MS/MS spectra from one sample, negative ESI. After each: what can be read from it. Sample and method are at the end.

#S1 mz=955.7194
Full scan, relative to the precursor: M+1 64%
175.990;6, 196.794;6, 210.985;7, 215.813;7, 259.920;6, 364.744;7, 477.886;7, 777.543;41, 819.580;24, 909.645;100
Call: Tentative composition C56H100NaO10-. Another ion of the same compound would help confirm this. Much of the strong signal is not assigned to this ion. Eluted at 580 s. Energy setting: 35.

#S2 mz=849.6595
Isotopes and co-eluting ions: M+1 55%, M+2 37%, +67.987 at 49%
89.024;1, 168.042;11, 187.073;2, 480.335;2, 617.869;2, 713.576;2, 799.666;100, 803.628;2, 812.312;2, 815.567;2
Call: Tentatively the lipid SM 42:1;O2 (C47H95N2O6P, [M+Cl]-). Eluted at 583 s. Energy setting: 35.

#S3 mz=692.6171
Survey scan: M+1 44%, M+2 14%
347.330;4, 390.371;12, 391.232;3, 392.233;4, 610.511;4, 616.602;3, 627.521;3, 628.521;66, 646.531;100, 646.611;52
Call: Ion formula C43H82NO5-; adduct and structure open. Much of the strong signal is not assigned to this ion. Eluted at 585 s. Energy setting: 35.

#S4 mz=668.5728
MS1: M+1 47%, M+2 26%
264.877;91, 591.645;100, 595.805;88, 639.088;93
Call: Likely inorganic or metal-containing ion. Eluted at 585 s. Energy setting: 35.

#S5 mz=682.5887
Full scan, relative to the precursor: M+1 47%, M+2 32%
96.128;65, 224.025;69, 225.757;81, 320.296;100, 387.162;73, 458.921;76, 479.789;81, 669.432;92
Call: Tentative composition C42H81ClNO3-. Another ion of the same compound would help confirm this. Much of the strong signal is not assigned to this ion. Eluted at 586 s. Energy setting: 35.

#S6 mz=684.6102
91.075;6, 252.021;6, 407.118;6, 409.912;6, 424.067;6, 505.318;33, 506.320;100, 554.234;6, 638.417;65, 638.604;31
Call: Tentative composition C41H82NO6-. Much of the strong signal is not assigned to this ion. The spectrum may be mixed. Eluted at 579 s. Energy setting: 35.

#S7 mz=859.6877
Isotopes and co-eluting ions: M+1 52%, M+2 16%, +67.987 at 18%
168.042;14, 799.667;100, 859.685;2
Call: C48H96N2O8P-; most likely C47H95N2O6P as [M+HCOO]-. No structure assigned. Eluted at 584 s. Energy setting: 35.
Annotated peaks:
- 859.685 precursor
- 799.667 C46H92N2O6P-
- 168.042 C4H11NO4P-

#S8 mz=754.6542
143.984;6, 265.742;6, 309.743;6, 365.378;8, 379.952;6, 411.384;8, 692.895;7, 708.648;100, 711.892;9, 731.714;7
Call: Ion formula C45H88NO7-; adduct and structure open. A better scan would help confirm this. The spectrum may be mixed. Eluted at 586 s. Energy setting: 35.
Annotated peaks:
- 708.648 C44H86NO5-
- 411.384 C26H51O3-
- 365.378 C25H49O-

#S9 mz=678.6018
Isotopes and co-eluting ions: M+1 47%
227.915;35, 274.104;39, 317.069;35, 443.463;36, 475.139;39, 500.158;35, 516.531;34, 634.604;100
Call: Tentative composition C42H80NO5-. A better scan would help confirm this. Eluted at 584 s. Energy setting: 35.

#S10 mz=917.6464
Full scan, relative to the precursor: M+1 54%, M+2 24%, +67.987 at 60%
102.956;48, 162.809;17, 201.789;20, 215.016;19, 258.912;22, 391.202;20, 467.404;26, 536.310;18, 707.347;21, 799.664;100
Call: Tentative composition C48H96ClN2NaO8P-. Another ion of the same compound would help confirm this. Eluted at 584 s. Energy setting: 35.
Annotated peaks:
- 536.310 C23H52ClNO8P-

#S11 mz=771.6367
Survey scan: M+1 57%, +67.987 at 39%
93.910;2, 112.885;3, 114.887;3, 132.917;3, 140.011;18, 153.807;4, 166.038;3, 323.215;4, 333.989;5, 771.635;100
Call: Tentative composition C44H88N2O6P-. Eluted at 581 s. Energy setting: 35.
Annotated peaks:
- 771.635 precursor
- 140.011 C2H7NO4P-

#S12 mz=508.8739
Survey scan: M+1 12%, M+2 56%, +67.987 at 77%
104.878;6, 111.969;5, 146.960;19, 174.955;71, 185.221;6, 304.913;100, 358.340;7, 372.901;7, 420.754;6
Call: Likely inorganic or metal-containing ion. Eluted at 586 s. Energy setting: 35.

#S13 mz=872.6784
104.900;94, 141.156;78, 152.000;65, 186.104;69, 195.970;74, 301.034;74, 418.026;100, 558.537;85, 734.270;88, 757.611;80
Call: Tentative composition C49H94NO11-. A better scan would help confirm this. Much of the strong signal is not assigned to this ion. Eluted at 586 s. Energy setting: 35.

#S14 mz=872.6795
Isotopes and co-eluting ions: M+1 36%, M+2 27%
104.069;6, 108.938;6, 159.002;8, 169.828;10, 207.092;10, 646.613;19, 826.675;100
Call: Tentative composition C49H94NO11-. Eluted at 579 s. Energy setting: 35.
Annotated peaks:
- 826.675 C48H92NO9-
- 646.613 C42H80NO3-

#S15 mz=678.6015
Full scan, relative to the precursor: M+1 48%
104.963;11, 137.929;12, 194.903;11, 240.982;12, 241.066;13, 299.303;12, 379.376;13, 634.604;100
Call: Likely inorganic or metal-containing ion. Eluted at 580 s. Energy setting: 35.

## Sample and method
Species: Homo sapiens
Acquired on: Obitrap ID-X Tribrid
Time: 2-10 days (fresh, pre-placement)
Decomposition stage: Fresh
Method: HILIC, negative ESI, metabolomics
Material: tibial bone
Clinical group: deceased body donor
Study: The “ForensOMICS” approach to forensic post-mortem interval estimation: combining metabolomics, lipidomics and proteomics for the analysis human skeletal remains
